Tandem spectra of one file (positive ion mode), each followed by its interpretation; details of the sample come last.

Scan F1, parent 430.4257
{"m_z": [289.2023, 298.3459, 301.1408, 382.2436, 386.3986, 396.2692, 413.2653, 413.3086, 430.4257], "height": [2, 3, 14, 3, 100, 3, 40, 5, 64], "annotation": ["", "", "", "", "C24H52NO2+ loss of C2H4O", "", "", "", "C26H56NO3+ (precursor)"]}
Best ion formula, uncertain: C26H56NO3+. RT 125 s.

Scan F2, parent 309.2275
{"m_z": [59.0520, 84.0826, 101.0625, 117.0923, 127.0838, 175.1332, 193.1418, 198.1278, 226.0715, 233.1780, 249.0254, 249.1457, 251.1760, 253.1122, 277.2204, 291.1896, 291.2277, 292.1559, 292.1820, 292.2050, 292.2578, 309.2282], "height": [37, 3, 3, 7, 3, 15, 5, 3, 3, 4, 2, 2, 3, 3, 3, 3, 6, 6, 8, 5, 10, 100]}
Best ion formula, uncertain: C15H33O6+. RT 119 s.

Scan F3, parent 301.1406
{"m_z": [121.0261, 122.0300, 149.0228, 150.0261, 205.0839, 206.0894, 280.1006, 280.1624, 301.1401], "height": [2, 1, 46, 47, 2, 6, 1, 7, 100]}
Composition C16H22NaO4+; not identified further. RT 124 s.

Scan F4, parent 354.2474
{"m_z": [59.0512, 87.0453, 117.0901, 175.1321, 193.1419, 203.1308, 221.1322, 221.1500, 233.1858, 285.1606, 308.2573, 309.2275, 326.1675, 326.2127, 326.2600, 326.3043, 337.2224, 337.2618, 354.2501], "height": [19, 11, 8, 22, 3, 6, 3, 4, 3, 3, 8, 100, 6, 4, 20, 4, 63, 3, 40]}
Formula candidates: C16H36NO7+, score 0.71. The first would be C16H32O7 as [M+NH4]+. If C16H36NO7+: fragments: 337.2224 C16H33O7+, 309.2275 C15H33O6+, 175.1321 C9H19O3+, 117.0901 C6H13O2+. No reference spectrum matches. RT 132 s.

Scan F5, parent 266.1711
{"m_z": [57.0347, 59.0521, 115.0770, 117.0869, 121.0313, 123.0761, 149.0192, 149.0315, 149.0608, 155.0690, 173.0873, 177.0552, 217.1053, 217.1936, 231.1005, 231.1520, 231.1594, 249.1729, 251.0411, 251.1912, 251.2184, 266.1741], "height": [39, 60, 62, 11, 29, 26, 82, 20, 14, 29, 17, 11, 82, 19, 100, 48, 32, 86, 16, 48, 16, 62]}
Formula: undetermined. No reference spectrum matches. RT 129 s.

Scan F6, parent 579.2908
{"m_z": [239.1454, 301.1413, 309.2247, 337.2237, 354.2426, 410.2763, 424.2875, 498.3360, 525.3589, 542.3582, 542.3904, 579.2900], "height": [3, 100, 5, 2, 2, 3, 4, 22, 5, 6, 18, 14], "annotation": ["", "", "C15H33O6+", "", "", "", "", "", "", "", "", "C32H44NaO8+ (precursor)"]}
Composition C32H44NaO8+; not identified further. This scan alone may not settle the call. RT 133 s.

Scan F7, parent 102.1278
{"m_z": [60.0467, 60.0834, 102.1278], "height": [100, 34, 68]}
Best ion formula, uncertain: C6H16N+. Much of the strong signal is not assigned to this ion. RT 134 s.

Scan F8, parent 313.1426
{"m_z": [91.0539, 149.0233, 205.0840, 235.1707, 273.1653, 301.1414, 313.1395], "height": [11, 17, 3, 3, 10, 100, 3], "annotation": ["C7H7+", "C8H5O3+", "", "", "", "", "C19H21O4+ (precursor)"]}
[M+H]+ of C19H20O4; probably Benzyl butyl phthalate, CCCCOC(=O)c1ccccc1C(=O)OCc1ccccc1 or a near isomer. RT 135 s.
Possible structures for C19H20O4 [M+H]+ (probability): Benzyl butyl phthalate, CCCCOC(=O)c1ccccc1C(=O)OCc1ccccc1 43% | none of these 57%

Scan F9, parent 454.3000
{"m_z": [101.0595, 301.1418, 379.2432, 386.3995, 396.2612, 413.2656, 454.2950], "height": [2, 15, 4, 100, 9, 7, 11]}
Best ion formula, uncertain: C21H44NO9+. Possibly formed in the source. Much of the strong signal is not assigned to this ion. RT 136 s.

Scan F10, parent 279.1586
{"m_z": [121.0285, 149.0228, 205.0858, 279.1593], "height": [7, 100, 17, 11], "annotation": ["C7H5O2+", "C8H5O3+", "C12H13O3+ loss of C4H10O", "C16H23O4+ (precursor)"]}
[M+H]+ of C16H22O4; a weak lead is Dibutyl phthalate, CCCCOC(=O)c1ccccc1C(=O)OCCCC or something close to it. RT 129 s.
Possible structures for C16H22O4 [M+H]+ (probability): Dibutyl phthalate, CCCCOC(=O)c1ccccc1C(=O)OCCCC 41% | Octyl hydrogen phthalate, CCCCCCCCOC(=O)c1ccccc1C(=O)O 10% | Butyl isobutyl phthalate, CCCCOC(=O)c1ccccc1C(=O)OCC(C)C 8% | Diisobutyl phthalate, CC(C)COC(=O)c1ccccc1C(=O)OCC(C)C 7% | none of these 34%

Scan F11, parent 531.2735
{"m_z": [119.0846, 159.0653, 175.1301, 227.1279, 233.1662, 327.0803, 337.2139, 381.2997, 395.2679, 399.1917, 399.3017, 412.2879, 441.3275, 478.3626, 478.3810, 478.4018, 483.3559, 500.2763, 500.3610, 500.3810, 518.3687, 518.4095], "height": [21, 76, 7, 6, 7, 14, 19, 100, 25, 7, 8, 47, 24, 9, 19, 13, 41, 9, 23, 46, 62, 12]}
Best ion formula, uncertain: C33H39O6+. This ion alone may not settle the call. Much of the strong signal is not assigned to this ion. RT 131 s.

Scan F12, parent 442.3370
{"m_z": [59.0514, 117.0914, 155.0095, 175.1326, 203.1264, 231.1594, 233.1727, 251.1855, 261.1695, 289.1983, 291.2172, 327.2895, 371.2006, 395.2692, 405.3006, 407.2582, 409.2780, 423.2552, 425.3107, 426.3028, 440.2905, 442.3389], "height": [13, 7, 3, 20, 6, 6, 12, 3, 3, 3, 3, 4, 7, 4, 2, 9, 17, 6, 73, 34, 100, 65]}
Best ion formula, uncertain: C21H48NO8+. This scan alone may not settle the call. RT 128 s.

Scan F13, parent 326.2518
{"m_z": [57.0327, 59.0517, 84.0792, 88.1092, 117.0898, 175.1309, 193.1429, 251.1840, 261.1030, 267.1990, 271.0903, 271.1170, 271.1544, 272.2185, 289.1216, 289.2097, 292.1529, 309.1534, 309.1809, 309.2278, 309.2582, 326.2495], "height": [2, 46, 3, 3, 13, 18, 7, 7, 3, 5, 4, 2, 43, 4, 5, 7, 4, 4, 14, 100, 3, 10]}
Best ion formula, uncertain: C15H36NO6+. This scan alone may not settle the call. RT 142 s.

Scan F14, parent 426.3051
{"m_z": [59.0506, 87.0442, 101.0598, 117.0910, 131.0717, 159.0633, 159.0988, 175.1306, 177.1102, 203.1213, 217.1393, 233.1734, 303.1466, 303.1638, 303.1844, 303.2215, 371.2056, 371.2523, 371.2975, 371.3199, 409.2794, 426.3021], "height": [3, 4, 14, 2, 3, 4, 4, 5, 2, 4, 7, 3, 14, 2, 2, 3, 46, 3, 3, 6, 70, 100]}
Losses from the precursor: NH3 to 409.2794. Low-mass fragments fit 101.0598 C5H9O2+, 87.0442 C4H7O2+. Formula: undetermined. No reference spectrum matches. RT 127 s.

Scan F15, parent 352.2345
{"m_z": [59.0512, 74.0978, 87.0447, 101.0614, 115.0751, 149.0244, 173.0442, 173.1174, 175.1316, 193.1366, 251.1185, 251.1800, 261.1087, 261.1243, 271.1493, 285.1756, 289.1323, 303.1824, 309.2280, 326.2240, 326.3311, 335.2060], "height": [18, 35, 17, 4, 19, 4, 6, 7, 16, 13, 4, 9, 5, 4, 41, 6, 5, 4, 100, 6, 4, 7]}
Losses from the precursor: HNCO to 309.2280. Low-mass fragments fit 173.1174 C9H17O3+, 87.0447 C4H7O2+. Formula: undetermined. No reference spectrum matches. RT 143 s.

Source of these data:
Organism or sample type: Mus musculus
Method: QTOF positive mode
Material: lipid standards
Run type: standard
Study: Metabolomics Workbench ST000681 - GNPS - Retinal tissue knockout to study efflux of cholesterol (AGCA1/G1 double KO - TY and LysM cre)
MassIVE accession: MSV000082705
